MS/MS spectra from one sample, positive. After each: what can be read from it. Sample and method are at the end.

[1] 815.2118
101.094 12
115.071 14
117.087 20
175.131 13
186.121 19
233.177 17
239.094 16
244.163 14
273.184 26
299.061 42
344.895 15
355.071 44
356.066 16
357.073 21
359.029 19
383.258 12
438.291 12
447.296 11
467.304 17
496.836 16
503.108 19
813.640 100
Reads as siloxane background ion. This scan alone may not settle the call. Estimated probability 0.93. Eluted at 6.8 min.

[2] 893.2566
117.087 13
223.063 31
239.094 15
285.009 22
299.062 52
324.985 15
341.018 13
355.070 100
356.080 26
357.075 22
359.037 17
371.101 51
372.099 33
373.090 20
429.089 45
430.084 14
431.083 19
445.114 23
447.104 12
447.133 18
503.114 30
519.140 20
Reads as siloxane background ion. This scan alone may not settle the call. Estimated probability 0.93. Eluted at 6.8 min.

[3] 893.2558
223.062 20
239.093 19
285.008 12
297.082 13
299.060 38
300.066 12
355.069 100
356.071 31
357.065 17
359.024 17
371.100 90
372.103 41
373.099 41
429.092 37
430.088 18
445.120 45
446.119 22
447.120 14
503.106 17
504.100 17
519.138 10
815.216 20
Reads as siloxane background ion. This scan alone may not settle the call. Estimated probability 0.93. Eluted at 6.8 min.

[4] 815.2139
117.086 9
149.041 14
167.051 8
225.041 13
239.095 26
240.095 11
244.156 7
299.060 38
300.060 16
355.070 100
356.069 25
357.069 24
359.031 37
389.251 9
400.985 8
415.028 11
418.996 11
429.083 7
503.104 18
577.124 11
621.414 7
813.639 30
Reads as siloxane background ion. Estimated probability 0.95. Eluted at 6.8 min.

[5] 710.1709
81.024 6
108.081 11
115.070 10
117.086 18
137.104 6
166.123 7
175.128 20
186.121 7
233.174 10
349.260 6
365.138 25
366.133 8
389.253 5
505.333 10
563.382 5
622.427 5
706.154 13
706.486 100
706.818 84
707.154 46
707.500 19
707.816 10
Low-mass fragments fit 166.123 C10H16NO+, 108.081 C7H10N+. Eluted at 6.9 min.

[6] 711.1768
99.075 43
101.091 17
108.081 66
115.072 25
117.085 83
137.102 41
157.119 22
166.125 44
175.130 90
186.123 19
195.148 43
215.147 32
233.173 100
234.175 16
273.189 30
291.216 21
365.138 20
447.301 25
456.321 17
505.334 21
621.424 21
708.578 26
Low-mass fragments fit 108.081 C7H10N+. Eluted at 7.1 min.

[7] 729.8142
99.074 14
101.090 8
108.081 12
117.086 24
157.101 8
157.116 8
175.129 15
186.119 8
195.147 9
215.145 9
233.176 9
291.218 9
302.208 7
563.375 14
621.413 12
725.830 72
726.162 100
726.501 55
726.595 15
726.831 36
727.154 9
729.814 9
Low-mass fragments fit 157.101 C12H13+, 108.081 C7H10N+. Eluted at 7.2 min.

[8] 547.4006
113.126 11
193.014 35 C9H5O5+
194.013 4
200.058 3
211.019 3
297.838 3
305.137 100 C17H21O5+
306.139 17
307.147 7
323.153 35
324.139 6
361.883 3
435.277 4 C25H39O6+
514.359 3
525.951 4
Likely formula C33H54O6 ([M+H]+, ion C33H55O6+). This scan alone may not settle the call. Estimated probability 0.91. Eluted at 7.2 min.
Possible structures for C33H54O6 [M+H]+ (probability): Tris(2-ethylhexyl)trimellitate, CCCCC(CC)COC(=O)c1ccc(C(=O)OCC(CC)CCCC)c(C(=O)OCC(CC)CCCC)c1, p=0.20 | trioctyl benzene-1,2,4-tricarboxylate, CCCCCCCCOC(=O)c1ccc(C(=O)OCCCCCCCC)c(C(=O)OCCCCCCCC)c1, p=0.17 | CCCCCC(C)COC(=O)c1ccc(C(=O)OCCC(C)CCCC)c(C(=O)OCCCCC(C)CC)c1, p=0.03 | trioctan-2-yl benzene-1,2,4-tricarboxylate, CCCCCCC(C)OC(=O)c1ccc(C(=O)OC(C)CCCCCC)c(C(=O)OC(C)CCCCCC)c1, p=0.03 | not listed, p=0.57

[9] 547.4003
113.127 9
155.075 5
193.011 17 C9H5O5+
252.897 4
279.151 4
305.138 100 C17H21O5+
306.140 10
307.139 5
323.149 27 C17H23O6+
324.145 6
337.105 4
363.894 3
435.279 5
545.384 3
Likely formula C33H54O6 ([M+H]+, ion C33H55O6+). Estimated probability 0.92. Eluted at 7.2 min.
Possible structures for C33H54O6 [M+H]+ (probability): Tris(2-ethylhexyl)trimellitate, CCCCC(CC)COC(=O)c1ccc(C(=O)OCC(CC)CCCC)c(C(=O)OCC(CC)CCCC)c1, p=0.30 | trioctyl benzene-1,2,4-tricarboxylate, CCCCCCCCOC(=O)c1ccc(C(=O)OCCCCCCCC)c(C(=O)OCCCCCCCC)c1, p=0.14 | tris(6-methylheptyl) benzene-1,2,4-tricarboxylate, CC(C)CCCCCOC(=O)c1ccc(C(=O)OCCCCCC(C)C)c(C(=O)OCCCCCC(C)C)c1, p=0.09 | trioctan-2-yl benzene-1,2,4-tricarboxylate, CCCCCCC(C)OC(=O)c1ccc(C(=O)OC(C)CCCCCC)c(C(=O)OC(C)CCCCCC)c1, p=0.04 | not listed, p=0.43

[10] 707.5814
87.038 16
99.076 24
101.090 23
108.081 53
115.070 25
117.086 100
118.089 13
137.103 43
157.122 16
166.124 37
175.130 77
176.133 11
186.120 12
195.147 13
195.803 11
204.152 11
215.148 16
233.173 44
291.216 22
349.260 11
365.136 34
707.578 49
Low-mass fragments fit 108.081 C7H10N+. Eluted at 7.2 min.

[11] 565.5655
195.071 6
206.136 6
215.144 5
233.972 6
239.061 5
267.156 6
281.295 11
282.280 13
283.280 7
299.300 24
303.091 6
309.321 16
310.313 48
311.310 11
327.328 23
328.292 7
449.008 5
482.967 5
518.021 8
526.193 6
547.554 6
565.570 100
Ion formula probably C36H73N2O2+. Eluted at 7.3 min.

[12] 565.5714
95.081 2
171.977 2
281.299 2
282.279 61 C18H36NO+
283.285 6
299.303 15 C18H39N2O+
300.305 4
309.329 17
310.310 56 C20H40NO+
311.311 19
327.337 22 C20H43N2O+
328.338 3
330.832 2
536.955 2
565.568 100 C36H73N2O2+ (precursor)
[M+H]+ of C36H72N2O2; probably N-[2-(hexadecanoylamino)ethyl]octadecanamide, CCCCCCCCCCCCCCCCCC(=O)NCCNC(=O)CCCCCCCCCCCCCCC or a near isomer. Estimated probability 0.71. Eluted at 7.3 min.
Possible structures for C36H72N2O2 [M+H]+ (probability): N-[2-(hexadecanoylamino)ethyl]octadecanamide, CCCCCCCCCCCCCCCCCC(=O)NCCNC(=O)CCCCCCCCCCCCCCC, p=0.71 | not listed, p=0.29

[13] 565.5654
281.294 13 C18H37N2+
282.277 60 C18H36NO+
283.285 11
293.176 3
299.307 13 C18H39N2O+
309.326 11 C20H41N2+
310.310 50 C20H40NO+
311.314 19
327.340 14
328.332 2
565.565 100 C36H73N2O2+ (precursor)
[M+H]+ of C36H72N2O2; probably N-[2-(hexadecanoylamino)ethyl]octadecanamide, CCCCCCCCCCCCCCCCCC(=O)NCCNC(=O)CCCCCCCCCCCCCCC or a near isomer. Estimated probability 0.72. Eluted at 7.4 min.
Possible structures for C36H72N2O2 [M+H]+ (probability): N-[2-(hexadecanoylamino)ethyl]octadecanamide, CCCCCCCCCCCCCCCCCC(=O)NCCNC(=O)CCCCCCCCCCCCCCC, p=0.72 | not listed, p=0.28

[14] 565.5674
237.113 2
281.297 8 C18H37N2+
282.278 47 C18H36NO+
283.284 9
299.302 11 C18H39N2O+
300.308 3
309.326 6 C20H41N2+
310.310 54 C20H40NO+
311.314 10
312.317 4
327.334 7 C20H43N2O+
327.378 2
565.567 100 C36H73N2O2+ (precursor)
[M+H]+ of C36H72N2O2; probably N-[2-(hexadecanoylamino)ethyl]octadecanamide, CCCCCCCCCCCCCCCCCC(=O)NCCNC(=O)CCCCCCCCCCCCCCC or a near isomer. Estimated probability 0.72. Eluted at 7.4 min.
Possible structures for C36H72N2O2 [M+H]+ (probability): N-[2-(hexadecanoylamino)ethyl]octadecanamide, CCCCCCCCCCCCCCCCCC(=O)NCCNC(=O)CCCCCCCCCCCCCCC, p=0.72 | not listed, p=0.28

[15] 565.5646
237.107 3
281.295 8 C18H37N2+
282.280 47 C18H36NO+
283.281 7
284.287 2
293.170 2
299.305 14 C18H39N2O+
300.308 4
309.325 11 C20H41N2+
310.310 48 C20H40NO+
311.314 15
327.333 11 C20H43N2O+
328.341 3
415.249 1
563.470 2
565.567 100 C36H73N2O2+ (precursor)
[M+H]+ of C36H72N2O2; probably N-[2-(hexadecanoylamino)ethyl]octadecanamide, CCCCCCCCCCCCCCCCCC(=O)NCCNC(=O)CCCCCCCCCCCCCCC or a near isomer. Estimated probability 0.72. Eluted at 7.4 min.
Possible structures for C36H72N2O2 [M+H]+ (probability): N-[2-(hexadecanoylamino)ethyl]octadecanamide, CCCCCCCCCCCCCCCCCC(=O)NCCNC(=O)CCCCCCCCCCCCCCC, p=0.72 | not listed, p=0.28

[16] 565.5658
153.048 3
191.103 3
209.115 23
237.110 26
238.123 5
281.272 4
281.294 6 C18H37N2+
282.278 73 C18H36NO+
283.280 9
283.306 4
284.294 3
293.169 6
299.306 21 C18H39N2O+
309.327 15 C20H41N2+
310.311 75 C20H40NO+
311.314 18
327.336 24 C20H43N2O+
328.344 5
507.406 4
547.543 3
563.466 12
565.568 100 C36H73N2O2+ (precursor)
Ion formula probably C36H73N2O2+. Estimated probability 0.58. Eluted at 7.4 min.
Possible structures for C36H72N2O2 [M+H]+ (probability): N-[2-(hexadecanoylamino)ethyl]octadecanamide, CCCCCCCCCCCCCCCCCC(=O)NCCNC(=O)CCCCCCCCCCCCCCC, p=0.31 | N-[4-(hexadecanoylamino)butyl]hexadecanamide, CCCCCCCCCCCCCCCC(=O)NCCCCNC(=O)CCCCCCCCCCCCCCC, p=0.08 | not listed, p=0.61

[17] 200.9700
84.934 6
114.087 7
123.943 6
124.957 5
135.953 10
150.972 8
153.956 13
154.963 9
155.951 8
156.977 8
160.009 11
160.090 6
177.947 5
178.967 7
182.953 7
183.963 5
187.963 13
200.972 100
Reads as inorganic or metal-containing ion. This scan alone may not settle the call. Estimated probability 0.71. Eluted at 7.4 min.

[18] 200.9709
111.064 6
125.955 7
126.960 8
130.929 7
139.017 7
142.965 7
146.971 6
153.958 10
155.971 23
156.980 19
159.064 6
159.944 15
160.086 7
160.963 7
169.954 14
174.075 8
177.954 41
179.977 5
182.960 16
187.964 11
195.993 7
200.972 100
Reads as inorganic or metal-containing ion. This scan alone may not settle the call. Estimated probability 0.77. Eluted at 7.5 min.

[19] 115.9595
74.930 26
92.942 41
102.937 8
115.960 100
Reads as inorganic or metal-containing ion. Estimated probability 0.80. Eluted at 7.5 min.

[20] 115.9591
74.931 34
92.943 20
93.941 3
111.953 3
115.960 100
Reads as inorganic or metal-containing ion. Estimated probability 0.80. Eluted at 7.5 min.

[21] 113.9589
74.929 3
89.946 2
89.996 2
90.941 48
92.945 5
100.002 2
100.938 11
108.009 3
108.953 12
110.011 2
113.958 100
Reads as inorganic or metal-containing ion. This scan alone may not settle the call. Estimated probability 0.74. Eluted at 7.5 min.

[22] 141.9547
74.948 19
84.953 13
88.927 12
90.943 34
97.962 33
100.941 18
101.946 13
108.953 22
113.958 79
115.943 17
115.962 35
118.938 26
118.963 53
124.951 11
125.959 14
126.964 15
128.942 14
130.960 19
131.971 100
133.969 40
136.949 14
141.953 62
Reads as inorganic or metal-containing ion. This scan alone may not settle the call. Estimated probability 0.78. Eluted at 7.5 min.

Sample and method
Mass spectrometer: maXis
This injection: run type: blank
Study: DrugMetabolism
Accession: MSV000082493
